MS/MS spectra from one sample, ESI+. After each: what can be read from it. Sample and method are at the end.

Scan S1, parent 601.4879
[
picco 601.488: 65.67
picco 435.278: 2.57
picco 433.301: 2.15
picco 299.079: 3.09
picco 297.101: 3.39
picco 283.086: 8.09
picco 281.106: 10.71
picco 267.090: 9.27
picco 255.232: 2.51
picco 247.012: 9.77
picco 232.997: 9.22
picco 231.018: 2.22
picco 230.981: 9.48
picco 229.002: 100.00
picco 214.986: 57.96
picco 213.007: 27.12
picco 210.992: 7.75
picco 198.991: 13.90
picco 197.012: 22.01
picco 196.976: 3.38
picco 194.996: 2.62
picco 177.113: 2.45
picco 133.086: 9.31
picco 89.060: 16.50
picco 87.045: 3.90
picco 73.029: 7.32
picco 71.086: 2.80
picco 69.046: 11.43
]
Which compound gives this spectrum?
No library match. Formula: undetermined. Low-mass fragments fit 133.086 C6H13O3+, 89.060 C4H9O2+, 73.029 C3H5O2+, 69.046 C3H5N2+. Often a marker: 89.060 (polyethylene glycol unit); isomers are possible. Eluted at 18.1 min.

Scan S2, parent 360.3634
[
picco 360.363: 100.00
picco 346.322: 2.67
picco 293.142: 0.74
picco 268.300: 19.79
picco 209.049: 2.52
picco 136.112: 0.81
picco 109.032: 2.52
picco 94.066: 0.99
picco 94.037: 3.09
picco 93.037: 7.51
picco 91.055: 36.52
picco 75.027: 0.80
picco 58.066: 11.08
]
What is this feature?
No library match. Ranked ion formulas (unconfirmed): C25H46N+ (score 0.75, explains 47%). If C25H46N+: fragment formulas: 268.300 C18H38N+, 91.055 C7H7+, 58.066 C3H8N+. Eluted at 18.0 min.

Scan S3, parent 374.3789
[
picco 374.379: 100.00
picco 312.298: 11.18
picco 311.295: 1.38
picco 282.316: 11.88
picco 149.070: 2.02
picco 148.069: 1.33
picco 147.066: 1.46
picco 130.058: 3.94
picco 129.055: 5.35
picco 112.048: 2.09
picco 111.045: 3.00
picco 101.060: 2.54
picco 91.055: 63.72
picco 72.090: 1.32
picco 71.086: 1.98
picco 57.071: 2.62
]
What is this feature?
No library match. Ranked ion formulas (unconfirmed): C26H48N+ (score 0.75, explains 44%). If C26H48N+: assigned ions: 282.316 C19H40N+, 91.055 C7H7+, 57.071 C4H9+. Eluted at 18.0 min.

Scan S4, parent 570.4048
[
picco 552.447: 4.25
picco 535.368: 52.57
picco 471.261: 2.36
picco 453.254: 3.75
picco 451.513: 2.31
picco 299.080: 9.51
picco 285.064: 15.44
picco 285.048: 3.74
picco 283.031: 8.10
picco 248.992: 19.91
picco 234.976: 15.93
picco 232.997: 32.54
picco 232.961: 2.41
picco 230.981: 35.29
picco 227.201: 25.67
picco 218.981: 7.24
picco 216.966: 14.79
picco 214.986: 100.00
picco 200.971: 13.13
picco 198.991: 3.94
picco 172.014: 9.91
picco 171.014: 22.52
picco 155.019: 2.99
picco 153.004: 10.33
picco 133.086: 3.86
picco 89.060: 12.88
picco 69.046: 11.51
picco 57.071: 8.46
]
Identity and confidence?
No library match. Formula: undetermined. Precursor loses H2O + NH3 to 535.368. Low-mass fragments fit 89.060 C4H9O2+, 69.046 C3H5N2+, 57.071 C4H9+. Eluted at 18.0 min.

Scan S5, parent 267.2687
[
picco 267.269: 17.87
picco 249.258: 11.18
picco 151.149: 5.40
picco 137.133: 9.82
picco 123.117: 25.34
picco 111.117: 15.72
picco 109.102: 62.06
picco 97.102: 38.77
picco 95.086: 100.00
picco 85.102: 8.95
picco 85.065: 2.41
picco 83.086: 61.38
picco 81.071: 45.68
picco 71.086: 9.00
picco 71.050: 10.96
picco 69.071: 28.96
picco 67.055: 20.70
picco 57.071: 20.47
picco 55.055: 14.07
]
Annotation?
The ion is C18H35O+. Class: Fatty Acyls. Eluted at 18.1 min.
Peaks: 55.055 C4H7+ | 57.071 C4H9+ | 67.055 C5H7+ | 69.071 C5H9+ (loss of C13H26O) | 71.050 C4H7O+ (loss of C14H28) | 71.086 C5H11+ (loss of C13H24O) | 81.071 C6H9+ (loss of C12H26O) | 83.086 C6H11+ (loss of C12H24O) | 85.102 C6H13+ (loss of C12H22O) | 95.086 C7H11+ (loss of C11H24O) | 97.102 C7H13+ (loss of C11H22O) | 109.102 C8H13+ (loss of C10H22O) | 111.117 C8H15+ (loss of C10H20O) | 123.117 C9H15+ (loss of C9H20O) | 137.133 C10H17+ (loss of C8H18O) | 151.149 C11H19+ (loss of C7H16O) | 267.269 C18H35O+ (precursor)

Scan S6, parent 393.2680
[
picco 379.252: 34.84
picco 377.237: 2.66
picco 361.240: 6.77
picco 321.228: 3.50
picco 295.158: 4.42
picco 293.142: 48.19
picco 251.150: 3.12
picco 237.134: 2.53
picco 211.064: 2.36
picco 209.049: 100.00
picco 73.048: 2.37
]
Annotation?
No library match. Ranked ion formulas (unconfirmed): C20H41O5S+ (score 0.78, explains 68%). Top candidate: [M+H]+ of C20H40O5S. If C20H41O5S+: fragments: 379.252 C19H39O5S+, 295.158 C13H27O5S+, 293.142 C13H25O5S+, 209.049 C7H13O5S+. Eluted at 18.0 min.

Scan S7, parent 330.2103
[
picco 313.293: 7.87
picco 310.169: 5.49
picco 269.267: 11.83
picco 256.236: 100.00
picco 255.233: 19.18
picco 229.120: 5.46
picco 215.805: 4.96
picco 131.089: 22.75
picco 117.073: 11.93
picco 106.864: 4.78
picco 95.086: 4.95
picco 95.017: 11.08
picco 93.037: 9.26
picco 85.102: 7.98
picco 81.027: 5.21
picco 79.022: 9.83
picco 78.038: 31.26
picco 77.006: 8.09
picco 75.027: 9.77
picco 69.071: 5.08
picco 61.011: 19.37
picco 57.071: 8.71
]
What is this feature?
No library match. Formula: undetermined. Low-mass fragments fit 85.102 C6H13+, 69.071 C5H9+, 57.071 C4H9+. Eluted at 18.1 min.

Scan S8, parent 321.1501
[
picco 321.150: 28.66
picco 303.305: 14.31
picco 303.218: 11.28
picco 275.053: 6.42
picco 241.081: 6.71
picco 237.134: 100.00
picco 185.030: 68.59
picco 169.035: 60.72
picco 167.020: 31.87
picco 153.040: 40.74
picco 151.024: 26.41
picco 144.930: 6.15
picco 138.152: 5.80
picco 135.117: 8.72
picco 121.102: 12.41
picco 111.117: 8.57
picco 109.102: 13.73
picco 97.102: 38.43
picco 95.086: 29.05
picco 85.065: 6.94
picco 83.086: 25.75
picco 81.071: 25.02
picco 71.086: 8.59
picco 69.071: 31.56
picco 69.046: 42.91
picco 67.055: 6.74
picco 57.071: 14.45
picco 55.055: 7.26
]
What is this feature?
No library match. Formula: undetermined. Low-mass fragments fit 135.117 C10H15+, 121.102 C9H13+, 111.117 C8H15+, 109.102 C8H13+, 97.102 C7H13+, 95.086 C7H11+, 85.065 C5H9O+, 83.086 C6H11+, 81.071 C6H9+, 71.086 C5H11+, 69.071 C5H9+, 69.046 C3H5N2+, 67.055 C5H7+, 57.071 C4H9+. Eluted at 18.0 min.

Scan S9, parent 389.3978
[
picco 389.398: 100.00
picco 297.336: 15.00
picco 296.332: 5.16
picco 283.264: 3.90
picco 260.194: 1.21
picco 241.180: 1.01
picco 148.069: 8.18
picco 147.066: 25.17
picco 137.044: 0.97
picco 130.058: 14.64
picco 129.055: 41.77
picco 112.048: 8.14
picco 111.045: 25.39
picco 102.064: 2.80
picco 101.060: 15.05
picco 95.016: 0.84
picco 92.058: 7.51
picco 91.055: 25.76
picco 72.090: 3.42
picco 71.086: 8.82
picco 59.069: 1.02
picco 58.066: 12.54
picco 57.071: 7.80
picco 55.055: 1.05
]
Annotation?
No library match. Formula: undetermined. Low-mass fragments fit 129.055 C6H9O3+, 111.045 C6H7O2+, 101.060 C5H9O2+, 91.055 C7H7+, 71.086 C5H11+, 57.071 C4H9+. Often a marker: 91.055 (benzyl or tropylium); isomers are possible. Eluted at 18.0 min.

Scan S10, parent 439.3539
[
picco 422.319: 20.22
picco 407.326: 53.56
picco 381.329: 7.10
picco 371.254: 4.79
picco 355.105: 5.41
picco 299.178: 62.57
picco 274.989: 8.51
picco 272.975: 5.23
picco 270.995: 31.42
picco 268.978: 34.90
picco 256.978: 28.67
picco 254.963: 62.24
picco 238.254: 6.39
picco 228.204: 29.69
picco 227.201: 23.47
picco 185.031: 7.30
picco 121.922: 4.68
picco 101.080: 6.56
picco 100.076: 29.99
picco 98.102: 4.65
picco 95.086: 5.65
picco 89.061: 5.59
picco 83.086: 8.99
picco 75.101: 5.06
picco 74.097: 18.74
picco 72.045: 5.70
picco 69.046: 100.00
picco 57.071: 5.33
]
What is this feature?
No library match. Formula: undetermined. Low-mass fragments fit 100.076 C5H10NO+, 95.086 C7H11+, 89.061 C4H9O2+, 83.086 C6H11+, 74.097 C4H12N+, 72.045 C3H6NO+, 69.046 C3H5N2+, 57.071 C4H9+. Eluted at 18.1 min.

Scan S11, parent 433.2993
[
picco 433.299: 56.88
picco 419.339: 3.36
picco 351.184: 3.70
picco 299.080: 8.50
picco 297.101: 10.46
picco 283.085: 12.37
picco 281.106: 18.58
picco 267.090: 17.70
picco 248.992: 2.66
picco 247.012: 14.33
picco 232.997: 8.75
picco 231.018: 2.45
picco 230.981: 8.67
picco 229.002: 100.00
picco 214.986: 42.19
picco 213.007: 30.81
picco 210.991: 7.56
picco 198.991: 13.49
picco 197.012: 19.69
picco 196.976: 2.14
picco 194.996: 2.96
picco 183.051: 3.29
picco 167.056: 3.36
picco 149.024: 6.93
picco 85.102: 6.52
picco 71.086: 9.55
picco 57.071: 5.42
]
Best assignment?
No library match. Formula: undetermined. Low-mass fragments fit 85.102 C6H13+, 71.086 C5H11+, 57.071 C4H9+. Eluted at 18.1 min.

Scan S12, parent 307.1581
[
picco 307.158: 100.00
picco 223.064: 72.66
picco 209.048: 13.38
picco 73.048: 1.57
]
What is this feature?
Reads as siloxane background ion. Eluted at 18.0 min.

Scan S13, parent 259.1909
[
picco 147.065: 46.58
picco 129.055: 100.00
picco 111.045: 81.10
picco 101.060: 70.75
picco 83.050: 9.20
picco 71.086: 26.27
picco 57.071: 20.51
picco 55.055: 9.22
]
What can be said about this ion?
Likely Mono(2-ethylhexyl) adipate, CCCCC(CC)COC(=O)CCCCC(=O)O or a close isomer (C14H26O4, [M+H]+). Class: Fatty Acyls. Eluted at 18.1 min.
Ranked candidates for C14H26O4 [M+H]+: Mono(2-ethylhexyl) adipate, CCCCC(CC)COC(=O)CCCCC(=O)O: 0.20 | Diisobutyl adipate, CC(C)COC(=O)CCCCC(=O)OCC(C)C: 0.04 | something else: 0.76
Peaks: 55.055 C4H7+ | 57.071 C4H9+ | 71.086 C5H11+ (loss of C9H16O4) | 83.050 C5H7O+ (loss of C9H20O3) | 101.060 C5H9O2+ (loss of C9H18O2) | 111.045 C6H7O2+ (loss of C8H20O2) | 129.055 C6H9O3+ (loss of C8H18O) | 147.065 C6H11O4+ (loss of C8H16)

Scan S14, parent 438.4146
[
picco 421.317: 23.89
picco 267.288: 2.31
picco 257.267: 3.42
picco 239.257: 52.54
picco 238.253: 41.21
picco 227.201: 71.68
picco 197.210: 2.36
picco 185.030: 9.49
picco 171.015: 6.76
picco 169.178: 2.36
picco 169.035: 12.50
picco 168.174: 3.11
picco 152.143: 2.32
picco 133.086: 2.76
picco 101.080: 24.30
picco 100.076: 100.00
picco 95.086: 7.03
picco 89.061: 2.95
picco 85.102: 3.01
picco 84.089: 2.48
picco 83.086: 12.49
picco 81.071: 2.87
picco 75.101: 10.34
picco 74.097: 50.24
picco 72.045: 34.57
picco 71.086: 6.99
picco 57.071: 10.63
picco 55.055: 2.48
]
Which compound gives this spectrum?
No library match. Formula: undetermined. Low-mass fragments fit 100.076 C5H10NO+, 95.086 C7H11+, 83.086 C6H11+, 74.097 C4H12N+, 72.045 C3H6NO+, 71.086 C5H11+, 57.071 C4H9+. Eluted at 18.1 min.

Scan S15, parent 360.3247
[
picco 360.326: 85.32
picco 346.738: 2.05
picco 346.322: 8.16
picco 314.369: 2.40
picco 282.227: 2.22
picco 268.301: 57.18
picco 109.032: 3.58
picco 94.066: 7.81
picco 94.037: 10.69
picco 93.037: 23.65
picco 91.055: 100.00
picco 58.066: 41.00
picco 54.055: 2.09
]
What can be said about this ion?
A weak lead: FA 22:1 amide, C22H43NO, [M+Na]+. Another ion of the same compound would help confirm this. Eluted at 18.0 min.
Peaks: 58.066 C3H8N+ | 91.055 C7H7+ | 94.066 C6H8N+ | 268.301 C18H38N+ (loss of C4H5NaO) | 360.326 C22H43NNaO+ (precursor)

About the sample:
Mass spectrometer: Q Exactive
Run type: blank
Title: Tiny Earth JGI strains Batch 1
